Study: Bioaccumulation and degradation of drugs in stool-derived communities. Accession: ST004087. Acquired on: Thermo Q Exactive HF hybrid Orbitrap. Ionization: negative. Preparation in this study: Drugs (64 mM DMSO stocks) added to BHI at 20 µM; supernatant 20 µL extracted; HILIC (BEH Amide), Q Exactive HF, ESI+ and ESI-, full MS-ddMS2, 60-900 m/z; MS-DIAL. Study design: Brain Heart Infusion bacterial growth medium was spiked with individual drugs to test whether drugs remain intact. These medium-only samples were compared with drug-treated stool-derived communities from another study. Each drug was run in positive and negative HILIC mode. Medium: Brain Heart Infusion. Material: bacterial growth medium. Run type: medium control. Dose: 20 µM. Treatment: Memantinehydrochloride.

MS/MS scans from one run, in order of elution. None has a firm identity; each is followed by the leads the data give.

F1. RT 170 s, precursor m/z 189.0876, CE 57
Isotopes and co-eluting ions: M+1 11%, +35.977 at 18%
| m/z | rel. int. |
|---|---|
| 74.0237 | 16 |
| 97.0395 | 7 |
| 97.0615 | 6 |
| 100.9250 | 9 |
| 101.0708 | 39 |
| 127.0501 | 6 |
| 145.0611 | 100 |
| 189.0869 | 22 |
[M-H]- of C7H14N2O4; a weak lead is alanyl-threonine, CC(N)C(=O)NC(C(=O)O)C(C)O or something close to it. Confidence 0.68.
Ranked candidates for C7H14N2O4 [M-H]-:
alanyl-threonine, CC(N)C(=O)NC(C(=O)O)C(C)O (68%)
something else (32%)
Fragment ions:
m/z 189.0869 precursor
m/z 145.0611 C5H9N2O3- (C2H4O lost)
m/z 127.0501 C5H7N2O2- (C2H6O2 lost)
m/z 101.0708 C4H9N2O- (C3H4O3 lost)
m/z 97.0395 C4H5N2O- (C3H8O3 lost)
m/z 74.0237 C2H4NO2- (C5H9NO2 lost)

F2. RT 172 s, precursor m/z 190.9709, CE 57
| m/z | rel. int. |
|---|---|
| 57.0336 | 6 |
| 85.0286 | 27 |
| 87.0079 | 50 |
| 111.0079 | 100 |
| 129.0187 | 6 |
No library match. Formula: undetermined. The spectrum may be mixed.

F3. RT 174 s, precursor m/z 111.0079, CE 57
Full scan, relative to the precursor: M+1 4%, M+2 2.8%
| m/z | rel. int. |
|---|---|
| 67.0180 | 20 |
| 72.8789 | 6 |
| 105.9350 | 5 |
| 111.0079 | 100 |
Ion C5H3O3-, likely [M-H]- of C5H4O3; structure open. Confidence 0.83.
Ranked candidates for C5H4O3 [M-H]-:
3-Furoic acid, O=C(O)c1ccoc1 (36%)
2-Furoic acid, O=C(O)c1ccco1 (6%)
something else (58%)
Fragment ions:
m/z 111.0079 precursor
m/z 67.0180 C4H3O- (CO2 lost)

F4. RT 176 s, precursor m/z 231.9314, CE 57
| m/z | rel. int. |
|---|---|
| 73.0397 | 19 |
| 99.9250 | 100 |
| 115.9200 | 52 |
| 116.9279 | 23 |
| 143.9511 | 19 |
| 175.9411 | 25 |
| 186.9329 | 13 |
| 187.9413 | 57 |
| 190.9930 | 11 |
Reads as inorganic or metal-containing ion. Confidence 0.80.

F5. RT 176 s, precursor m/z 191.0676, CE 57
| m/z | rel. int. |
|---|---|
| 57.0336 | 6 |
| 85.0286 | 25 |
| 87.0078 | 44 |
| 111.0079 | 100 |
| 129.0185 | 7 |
Best ion formula, uncertain: C6H11N2O5-. Confidence 0.80. The spectrum may be mixed.
Fragment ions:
m/z 129.0185 C5H5O4- (CH6N2O lost)
m/z 111.0079 C5H3O3- (CH8N2O2 lost)
m/z 87.0078 C3H3O3- (C3H8N2O2 lost)
m/z 85.0286 C4H5O2- (C2H6N2O3 lost)
m/z 57.0336 C3H5O- (C3H6N2O4 lost)

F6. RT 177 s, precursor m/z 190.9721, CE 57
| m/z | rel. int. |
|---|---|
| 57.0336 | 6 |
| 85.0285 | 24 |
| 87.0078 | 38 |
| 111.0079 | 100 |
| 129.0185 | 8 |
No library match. Formula: undetermined. The spectrum may be mixed.

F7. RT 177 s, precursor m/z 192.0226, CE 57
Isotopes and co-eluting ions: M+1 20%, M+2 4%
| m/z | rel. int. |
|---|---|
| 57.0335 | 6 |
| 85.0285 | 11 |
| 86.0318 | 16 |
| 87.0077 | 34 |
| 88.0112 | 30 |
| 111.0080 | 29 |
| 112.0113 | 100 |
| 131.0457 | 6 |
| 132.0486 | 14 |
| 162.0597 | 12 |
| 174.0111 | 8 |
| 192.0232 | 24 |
The ion is C6H7O7-. What was isolated is the M+1 isotope of that ion.

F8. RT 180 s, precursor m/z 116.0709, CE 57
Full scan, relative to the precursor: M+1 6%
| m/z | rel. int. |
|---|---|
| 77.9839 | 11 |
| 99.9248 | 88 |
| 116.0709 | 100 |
Best ion formula, uncertain: C5H10NO2-. This scan alone may not settle the call.

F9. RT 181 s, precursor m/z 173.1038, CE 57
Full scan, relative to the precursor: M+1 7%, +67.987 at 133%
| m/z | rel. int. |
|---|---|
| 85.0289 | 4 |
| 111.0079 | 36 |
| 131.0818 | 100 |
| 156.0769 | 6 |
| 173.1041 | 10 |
[M-H]- of C6H14N4O2; best candidate, uncertain: Arginine, NC(N)=NCCCC(N)C(=O)O. Class: Carboxylic acids and derivatives. Confidence 0.66.
Ranked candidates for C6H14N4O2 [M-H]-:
Arginine, NC(N)=NCCCC(N)C(=O)O (66%)
something else (34%)
Fragment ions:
m/z 173.1041 precursor
m/z 156.0769 C6H10N3O2- (NH3 lost)
m/z 131.0818 C5H11N2O2- (CH2N2 lost)
m/z 85.0289 C4H5O2- (C2H8N4 lost)

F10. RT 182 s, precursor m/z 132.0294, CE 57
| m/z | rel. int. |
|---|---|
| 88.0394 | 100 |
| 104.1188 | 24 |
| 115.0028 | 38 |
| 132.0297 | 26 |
Ion C4H6NO4-, likely [M-H]- of C4H7NO4; structure open. This scan alone may not settle the call. Confidence 0.90.
Ranked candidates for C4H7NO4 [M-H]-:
Aspartic acid, NC(CC(=O)O)C(=O)O (37%)
Iminodiacetic acid, O=C(O)CNCC(=O)O (10%)
something else (53%)
Fragment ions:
m/z 132.0297 precursor
m/z 115.0028 C4H3O4- (NH3 lost)
m/z 88.0394 C3H6NO2- (CO2 lost)

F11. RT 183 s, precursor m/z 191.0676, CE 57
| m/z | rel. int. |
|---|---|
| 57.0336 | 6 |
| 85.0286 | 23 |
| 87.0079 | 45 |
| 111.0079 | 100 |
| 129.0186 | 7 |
Best ion formula, uncertain: C6H11N2O5-. Confidence 0.80. The spectrum may be mixed.
Fragment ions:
m/z 129.0186 C5H5O4- (CH6N2O lost)
m/z 111.0079 C5H3O3- (CH8N2O2 lost)
m/z 87.0079 C3H3O3- (C3H8N2O2 lost)
m/z 85.0286 C4H5O2- (C2H6N2O3 lost)
m/z 57.0336 C3H5O- (C3H6N2O4 lost)

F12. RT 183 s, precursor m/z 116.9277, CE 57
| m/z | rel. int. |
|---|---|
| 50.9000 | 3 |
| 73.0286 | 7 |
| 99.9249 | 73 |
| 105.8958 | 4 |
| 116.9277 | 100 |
Reads as inorganic or metal-containing ion. Confidence 0.65.

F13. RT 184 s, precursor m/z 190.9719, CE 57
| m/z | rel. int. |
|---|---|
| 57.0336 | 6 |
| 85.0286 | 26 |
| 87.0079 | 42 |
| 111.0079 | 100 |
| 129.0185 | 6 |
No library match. Formula: undetermined. The spectrum may be mixed.

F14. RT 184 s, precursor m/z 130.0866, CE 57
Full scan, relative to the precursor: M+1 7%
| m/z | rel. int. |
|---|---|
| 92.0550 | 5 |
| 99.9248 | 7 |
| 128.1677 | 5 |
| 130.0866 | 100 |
Best ion formula, uncertain: C6H12NO2-.

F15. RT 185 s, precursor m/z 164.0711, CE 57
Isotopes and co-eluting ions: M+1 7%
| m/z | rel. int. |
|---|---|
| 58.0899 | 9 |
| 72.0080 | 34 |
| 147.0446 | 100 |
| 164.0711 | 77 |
Ion C9H10NO2-, likely [M-H]- of C9H11NO2; structure open. Confidence 0.83.
Ranked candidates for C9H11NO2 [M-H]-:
Phenylalanine, NC(Cc1ccccc1)C(=O)O (30%)
something else (70%)
Fragment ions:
m/z 164.0711 precursor
m/z 147.0446 C9H7O2- (NH3 lost)
m/z 72.0080 C2H2NO2- (C7H8 lost)

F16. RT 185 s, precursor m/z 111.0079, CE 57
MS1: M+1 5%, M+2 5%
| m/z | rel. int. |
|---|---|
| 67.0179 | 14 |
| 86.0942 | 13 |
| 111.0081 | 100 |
Ion C5H3O3-, likely [M-H]- of C5H4O3; structure open. This scan alone may not settle the call. Confidence 0.81.
Ranked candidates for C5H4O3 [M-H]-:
3-Furoic acid, O=C(O)c1ccoc1 (6%)
2-Furoic acid, O=C(O)c1ccco1 (4%)
something else (90%)
Fragment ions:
m/z 111.0081 precursor
m/z 67.0179 C4H3O- (CO2 lost)
